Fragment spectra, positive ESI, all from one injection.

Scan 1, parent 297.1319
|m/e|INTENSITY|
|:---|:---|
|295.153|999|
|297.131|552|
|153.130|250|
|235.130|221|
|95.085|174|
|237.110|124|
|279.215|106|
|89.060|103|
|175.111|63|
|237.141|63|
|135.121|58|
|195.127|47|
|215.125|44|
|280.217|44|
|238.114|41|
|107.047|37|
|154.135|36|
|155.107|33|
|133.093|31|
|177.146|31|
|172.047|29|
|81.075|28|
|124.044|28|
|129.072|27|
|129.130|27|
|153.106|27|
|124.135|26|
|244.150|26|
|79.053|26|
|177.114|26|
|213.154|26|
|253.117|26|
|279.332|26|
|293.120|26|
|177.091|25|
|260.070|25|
Ion C13H22NaO6+, likely [M+Na]+ of C13H22O6; structure open. Retention 3.1 min.

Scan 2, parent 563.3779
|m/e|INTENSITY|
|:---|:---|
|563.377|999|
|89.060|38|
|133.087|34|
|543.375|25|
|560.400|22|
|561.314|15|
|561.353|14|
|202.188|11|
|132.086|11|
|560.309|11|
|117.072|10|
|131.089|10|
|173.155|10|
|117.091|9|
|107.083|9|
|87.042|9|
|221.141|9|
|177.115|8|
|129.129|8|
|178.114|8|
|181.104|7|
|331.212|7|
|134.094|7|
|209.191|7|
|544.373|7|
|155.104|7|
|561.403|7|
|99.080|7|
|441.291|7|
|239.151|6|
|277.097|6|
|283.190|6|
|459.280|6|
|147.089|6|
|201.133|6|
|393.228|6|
Precursor loses HF to 543.375. Low-mass fragments fit 173.155 C10H21O2+, 129.129 C8H17O+, 89.060 C4H9O2+. Retention 3.2 min.

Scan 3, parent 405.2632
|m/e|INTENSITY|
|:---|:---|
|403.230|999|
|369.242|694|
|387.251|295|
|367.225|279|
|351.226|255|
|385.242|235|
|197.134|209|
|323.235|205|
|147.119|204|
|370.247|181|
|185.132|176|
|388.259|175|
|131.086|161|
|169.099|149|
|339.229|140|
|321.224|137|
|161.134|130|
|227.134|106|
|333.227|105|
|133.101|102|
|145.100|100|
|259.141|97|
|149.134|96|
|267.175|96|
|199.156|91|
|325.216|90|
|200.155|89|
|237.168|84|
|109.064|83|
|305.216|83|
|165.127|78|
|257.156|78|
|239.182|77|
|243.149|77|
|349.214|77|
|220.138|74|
Composition C24H37O5+; not identified further. Retention 3.0 min.

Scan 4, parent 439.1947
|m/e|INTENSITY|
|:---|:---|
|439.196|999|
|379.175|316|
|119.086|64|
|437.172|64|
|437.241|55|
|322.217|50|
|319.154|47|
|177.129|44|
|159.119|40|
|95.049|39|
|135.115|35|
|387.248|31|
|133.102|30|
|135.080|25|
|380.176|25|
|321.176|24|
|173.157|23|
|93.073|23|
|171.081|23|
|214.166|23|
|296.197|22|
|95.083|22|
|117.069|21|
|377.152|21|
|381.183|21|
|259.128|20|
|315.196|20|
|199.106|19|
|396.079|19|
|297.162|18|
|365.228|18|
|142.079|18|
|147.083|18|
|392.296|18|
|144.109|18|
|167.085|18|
Tentative composition C20H32NaO9+. Retention 3.2 min.

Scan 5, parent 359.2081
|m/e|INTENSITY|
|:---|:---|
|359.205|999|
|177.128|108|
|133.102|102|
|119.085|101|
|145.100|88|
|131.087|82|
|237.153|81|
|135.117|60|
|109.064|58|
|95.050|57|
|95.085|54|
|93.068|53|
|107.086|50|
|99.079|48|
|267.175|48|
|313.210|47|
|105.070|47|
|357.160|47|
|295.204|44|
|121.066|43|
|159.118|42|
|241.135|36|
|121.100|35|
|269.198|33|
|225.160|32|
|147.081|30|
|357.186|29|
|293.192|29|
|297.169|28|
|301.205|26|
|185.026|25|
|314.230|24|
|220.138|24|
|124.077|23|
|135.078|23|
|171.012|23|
Tentative composition C18H31O7+. This ion alone may not settle the call. Retention 3.1 min.

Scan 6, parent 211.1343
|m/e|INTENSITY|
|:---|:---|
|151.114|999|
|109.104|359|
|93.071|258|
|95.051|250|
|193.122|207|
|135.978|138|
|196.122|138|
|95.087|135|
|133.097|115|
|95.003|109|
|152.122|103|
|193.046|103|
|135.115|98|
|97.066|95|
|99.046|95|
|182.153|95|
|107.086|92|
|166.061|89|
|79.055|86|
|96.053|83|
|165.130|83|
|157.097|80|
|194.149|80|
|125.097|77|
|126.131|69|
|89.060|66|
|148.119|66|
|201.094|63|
Composition C12H19O3+; not identified further. Much of the strong signal is not assigned to this ion. Retention 3.0 min.

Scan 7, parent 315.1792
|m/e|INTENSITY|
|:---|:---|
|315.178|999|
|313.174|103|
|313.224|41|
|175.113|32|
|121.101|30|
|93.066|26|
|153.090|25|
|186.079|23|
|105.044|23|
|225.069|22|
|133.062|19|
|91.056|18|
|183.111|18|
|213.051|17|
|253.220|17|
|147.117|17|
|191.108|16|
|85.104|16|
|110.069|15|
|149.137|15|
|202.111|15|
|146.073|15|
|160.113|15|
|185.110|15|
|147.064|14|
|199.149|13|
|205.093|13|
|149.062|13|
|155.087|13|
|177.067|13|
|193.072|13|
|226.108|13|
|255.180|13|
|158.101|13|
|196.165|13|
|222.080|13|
Low-mass fragments fit 160.113 C11H14N+, 147.117 C11H15+, 91.056 C7H7+. Retention 3.1 min.

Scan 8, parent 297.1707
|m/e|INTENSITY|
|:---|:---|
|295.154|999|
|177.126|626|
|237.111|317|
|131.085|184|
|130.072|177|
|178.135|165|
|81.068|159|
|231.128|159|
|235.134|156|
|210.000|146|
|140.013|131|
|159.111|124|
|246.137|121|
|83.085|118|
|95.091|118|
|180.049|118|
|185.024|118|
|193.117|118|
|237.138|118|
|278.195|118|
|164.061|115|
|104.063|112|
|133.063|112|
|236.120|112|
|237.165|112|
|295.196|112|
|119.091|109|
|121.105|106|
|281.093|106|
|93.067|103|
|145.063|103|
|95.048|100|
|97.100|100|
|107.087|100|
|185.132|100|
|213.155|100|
Tentative composition C16H25O5+. Retention 3.2 min.

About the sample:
Source: Homo sapiens
Instrument: maXis
Sample: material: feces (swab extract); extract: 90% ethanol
Project: AMG 500 09202016
